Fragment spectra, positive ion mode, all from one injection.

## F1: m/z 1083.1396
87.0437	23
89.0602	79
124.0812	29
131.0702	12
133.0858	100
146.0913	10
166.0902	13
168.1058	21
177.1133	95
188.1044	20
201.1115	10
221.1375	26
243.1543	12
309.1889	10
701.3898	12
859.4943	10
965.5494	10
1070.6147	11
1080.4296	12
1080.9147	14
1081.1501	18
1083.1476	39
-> Fragments with one fitting formula: 146.0913 C5H12N3O2+, 89.0602 C4H9O2+, 87.0437 C4H7O2+. No formula scored well. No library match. tR 4.5 min.

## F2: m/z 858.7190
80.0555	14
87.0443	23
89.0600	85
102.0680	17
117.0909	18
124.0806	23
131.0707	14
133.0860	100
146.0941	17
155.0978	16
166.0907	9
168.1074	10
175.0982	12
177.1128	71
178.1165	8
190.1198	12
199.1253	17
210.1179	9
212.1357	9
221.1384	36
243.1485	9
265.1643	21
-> Fragments with one fitting formula: 131.0707 C6H11O3+, 89.0600 C4H9O2+, 87.0443 C4H7O2+. No formula scored well. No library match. tR 4.5 min.

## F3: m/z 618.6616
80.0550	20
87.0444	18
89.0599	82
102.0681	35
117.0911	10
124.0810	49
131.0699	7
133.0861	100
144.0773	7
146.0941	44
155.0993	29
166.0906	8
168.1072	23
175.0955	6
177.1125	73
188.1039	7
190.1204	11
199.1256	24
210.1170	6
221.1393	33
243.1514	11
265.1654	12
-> Fragments with one fitting formula: 117.0911 C6H13O2+, 89.0599 C4H9O2+, 87.0444 C4H7O2+. No formula scored well. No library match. tR 4.5 min.

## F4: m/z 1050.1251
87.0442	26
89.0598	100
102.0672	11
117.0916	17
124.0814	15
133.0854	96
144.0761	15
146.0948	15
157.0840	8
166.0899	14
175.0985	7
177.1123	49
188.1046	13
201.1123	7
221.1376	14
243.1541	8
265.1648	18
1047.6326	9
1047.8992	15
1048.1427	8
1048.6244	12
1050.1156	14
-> Fragments with one fitting formula: 144.0761 C5H10N3O2+, 117.0916 C6H13O2+, 89.0598 C4H9O2+, 87.0442 C4H7O2+. No formula scored well. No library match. tR 4.5 min.

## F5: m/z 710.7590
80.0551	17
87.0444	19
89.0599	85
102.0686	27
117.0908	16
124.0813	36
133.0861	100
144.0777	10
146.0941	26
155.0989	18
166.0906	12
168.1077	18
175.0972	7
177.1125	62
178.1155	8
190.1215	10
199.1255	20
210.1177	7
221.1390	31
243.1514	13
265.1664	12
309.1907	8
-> Fragments with one fitting formula: 89.0599 C4H9O2+, 87.0444 C4H7O2+. No formula scored well. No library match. tR 4.5 min.

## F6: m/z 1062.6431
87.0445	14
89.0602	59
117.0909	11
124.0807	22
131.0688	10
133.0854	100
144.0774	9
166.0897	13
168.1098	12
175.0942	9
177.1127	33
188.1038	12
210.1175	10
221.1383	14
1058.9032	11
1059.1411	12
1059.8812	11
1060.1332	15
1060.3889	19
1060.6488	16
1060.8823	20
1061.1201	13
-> Fragments with one fitting formula: 89.0602 C4H9O2+, 87.0445 C4H7O2+. No formula scored well. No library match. tR 4.5 min.

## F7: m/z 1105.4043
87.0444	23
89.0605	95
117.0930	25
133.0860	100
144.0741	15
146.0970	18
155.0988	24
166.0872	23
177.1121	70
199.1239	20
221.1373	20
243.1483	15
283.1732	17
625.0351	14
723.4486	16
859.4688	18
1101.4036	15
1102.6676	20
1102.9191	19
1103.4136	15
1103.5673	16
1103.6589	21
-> Fragments with one fitting formula: 146.0970 C10H12N+, 89.0605 C4H9O2+, 87.0444 C4H7O2+. No formula scored well. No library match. tR 4.5 min.

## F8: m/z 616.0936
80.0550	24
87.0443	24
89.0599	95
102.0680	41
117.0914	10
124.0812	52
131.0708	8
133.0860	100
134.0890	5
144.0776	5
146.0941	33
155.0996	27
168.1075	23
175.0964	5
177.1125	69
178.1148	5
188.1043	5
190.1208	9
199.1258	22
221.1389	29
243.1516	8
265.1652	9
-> Fragments with one fitting formula: 131.0708 C6H11O3+, 117.0914 C6H13O2+, 89.0599 C4H9O2+, 87.0443 C4H7O2+. No formula scored well. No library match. tR 4.5 min.

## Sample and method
Organism or sample type: Homo sapiens
MS platform: maXis
Preparation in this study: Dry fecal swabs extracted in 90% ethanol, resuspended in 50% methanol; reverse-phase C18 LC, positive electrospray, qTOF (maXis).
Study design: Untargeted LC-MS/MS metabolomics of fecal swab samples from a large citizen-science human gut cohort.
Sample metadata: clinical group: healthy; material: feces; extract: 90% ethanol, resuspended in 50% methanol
Dataset: AmericanGut3K dataset
Tags: Fecal
Repository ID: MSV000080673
